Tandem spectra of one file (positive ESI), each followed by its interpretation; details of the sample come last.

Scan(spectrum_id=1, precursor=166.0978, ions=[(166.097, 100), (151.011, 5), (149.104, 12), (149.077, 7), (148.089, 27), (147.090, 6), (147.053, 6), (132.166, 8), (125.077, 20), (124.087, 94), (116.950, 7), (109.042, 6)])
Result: Tentative composition C8H12N3O+. A better scan would help confirm this. Eluted at 8.7 min.
Chance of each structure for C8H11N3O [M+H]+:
N-(4,6-dimethylpyrimidin-2-yl)acetamide, CC(=O)Nc1nc(C)cc(C)n1, p=22%
N-(2,4-diaminophenyl)acetamide, CC(=O)Nc1ccc(N)cc1N, p=3%
something else, p=75%
Peak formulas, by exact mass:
166.097 C8H12N3O+ precursor
124.087 C6H10N3+ (loss of C2H2O)

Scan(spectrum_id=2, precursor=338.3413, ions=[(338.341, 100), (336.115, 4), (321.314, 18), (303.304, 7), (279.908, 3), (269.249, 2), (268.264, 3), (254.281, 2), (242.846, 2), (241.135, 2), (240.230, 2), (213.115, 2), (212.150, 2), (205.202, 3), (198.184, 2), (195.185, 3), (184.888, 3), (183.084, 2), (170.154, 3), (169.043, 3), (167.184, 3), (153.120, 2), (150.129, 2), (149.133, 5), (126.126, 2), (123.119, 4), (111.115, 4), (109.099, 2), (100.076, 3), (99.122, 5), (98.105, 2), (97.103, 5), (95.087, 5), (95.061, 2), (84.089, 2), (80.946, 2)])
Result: Tentative composition C22H44NO+. Eluted at 8.3 min.

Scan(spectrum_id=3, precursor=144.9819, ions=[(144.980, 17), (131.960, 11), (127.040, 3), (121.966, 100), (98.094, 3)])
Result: Tentative composition C2H7ClO3P+. Some main peaks are unassigned, so the spectrum may be mixed. Eluted at 8.3 min.

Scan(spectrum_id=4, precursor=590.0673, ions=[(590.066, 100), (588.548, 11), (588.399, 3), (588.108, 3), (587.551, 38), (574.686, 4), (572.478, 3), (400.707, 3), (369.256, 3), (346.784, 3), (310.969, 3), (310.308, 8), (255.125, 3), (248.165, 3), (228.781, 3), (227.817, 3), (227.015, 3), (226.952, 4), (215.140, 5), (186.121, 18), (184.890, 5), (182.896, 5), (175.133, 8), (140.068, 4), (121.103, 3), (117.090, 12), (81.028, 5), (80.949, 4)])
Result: Reads as inorganic or metal-containing ion. A better scan would help confirm this. Eluted at 8.8 min.

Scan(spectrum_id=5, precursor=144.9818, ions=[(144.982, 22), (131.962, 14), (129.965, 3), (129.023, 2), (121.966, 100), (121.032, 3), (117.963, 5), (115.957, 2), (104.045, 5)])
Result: Reads as inorganic or metal-containing ion. A better scan would help confirm this. Eluted at 8.7 min.

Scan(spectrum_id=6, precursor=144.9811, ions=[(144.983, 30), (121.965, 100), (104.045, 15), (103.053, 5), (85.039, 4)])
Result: Tentative composition C2H7ClO3P+. A better scan would help confirm this. Some main peaks are unassigned, so the spectrum may be mixed. Eluted at 7.8 min.

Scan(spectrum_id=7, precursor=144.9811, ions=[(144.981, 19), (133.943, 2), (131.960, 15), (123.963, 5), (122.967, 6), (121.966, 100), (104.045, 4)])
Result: Reads as inorganic or metal-containing ion. Eluted at 8.8 min.

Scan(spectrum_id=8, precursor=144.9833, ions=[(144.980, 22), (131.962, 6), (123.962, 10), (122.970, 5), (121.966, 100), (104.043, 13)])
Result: Tentative composition C5H2N2NaS+. This spectrum alone may not be enough to confirm it. Some main peaks are unassigned, so the spectrum may be mixed. Eluted at 8.0 min.

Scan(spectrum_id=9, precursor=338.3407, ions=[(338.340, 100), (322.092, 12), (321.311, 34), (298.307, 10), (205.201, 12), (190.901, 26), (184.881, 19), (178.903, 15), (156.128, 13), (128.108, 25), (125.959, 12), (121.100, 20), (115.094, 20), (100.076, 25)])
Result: Composition C22H44NO+; not identified further. A better scan would help confirm this. Eluted at 8.3 min.

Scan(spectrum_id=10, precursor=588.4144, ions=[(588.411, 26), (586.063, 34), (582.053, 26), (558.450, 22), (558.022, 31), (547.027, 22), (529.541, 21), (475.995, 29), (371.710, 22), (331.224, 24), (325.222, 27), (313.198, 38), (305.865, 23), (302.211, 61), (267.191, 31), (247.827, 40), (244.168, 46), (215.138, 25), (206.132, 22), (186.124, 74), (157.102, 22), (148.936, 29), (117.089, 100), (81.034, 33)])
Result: Low-mass fragments fit 157.102 C12H13+, 81.034 C5H5O+. Eluted at 8.8 min.

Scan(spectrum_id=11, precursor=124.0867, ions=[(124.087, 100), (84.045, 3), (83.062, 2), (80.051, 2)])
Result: Composition C6H10N3+; not identified further. A better scan would help confirm this. Eluted at 7.6 min.

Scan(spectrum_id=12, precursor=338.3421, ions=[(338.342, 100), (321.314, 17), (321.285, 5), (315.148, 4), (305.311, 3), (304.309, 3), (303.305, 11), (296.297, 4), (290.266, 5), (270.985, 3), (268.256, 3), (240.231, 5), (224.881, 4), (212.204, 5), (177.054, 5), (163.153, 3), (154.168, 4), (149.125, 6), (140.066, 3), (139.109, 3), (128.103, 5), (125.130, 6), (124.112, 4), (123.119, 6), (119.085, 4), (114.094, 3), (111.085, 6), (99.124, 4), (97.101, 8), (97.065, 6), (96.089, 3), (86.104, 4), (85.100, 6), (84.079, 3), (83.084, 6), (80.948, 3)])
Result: Likely formula C22H43NO ([M+H]+, ion C22H44NO+). Eluted at 8.3 min.

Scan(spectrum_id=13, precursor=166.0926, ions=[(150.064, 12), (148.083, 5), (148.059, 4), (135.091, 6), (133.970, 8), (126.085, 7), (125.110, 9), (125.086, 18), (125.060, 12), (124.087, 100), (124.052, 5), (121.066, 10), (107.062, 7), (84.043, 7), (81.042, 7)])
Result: Unknown. Eluted at 8.7 min.

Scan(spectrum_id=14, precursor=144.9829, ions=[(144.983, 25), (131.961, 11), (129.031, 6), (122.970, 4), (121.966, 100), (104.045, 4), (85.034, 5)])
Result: Tentative composition C2H7ClO3P+. A better scan would help confirm this. Some main peaks are unassigned, so the spectrum may be mixed. Eluted at 8.2 min.

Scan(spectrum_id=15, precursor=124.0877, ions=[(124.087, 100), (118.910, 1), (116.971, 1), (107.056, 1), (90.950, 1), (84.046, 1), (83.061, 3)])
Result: Tentative composition C6H10N3+. Eluted at 7.9 min.

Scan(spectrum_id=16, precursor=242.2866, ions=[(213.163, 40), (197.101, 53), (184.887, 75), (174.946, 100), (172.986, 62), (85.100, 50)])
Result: Tentative composition C16H36N+. A better scan would help confirm this. Eluted at 8.6 min.

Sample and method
Acquired on: impact
Run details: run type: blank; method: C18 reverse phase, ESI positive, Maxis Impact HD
Study: Malawi Legume Study
Accession: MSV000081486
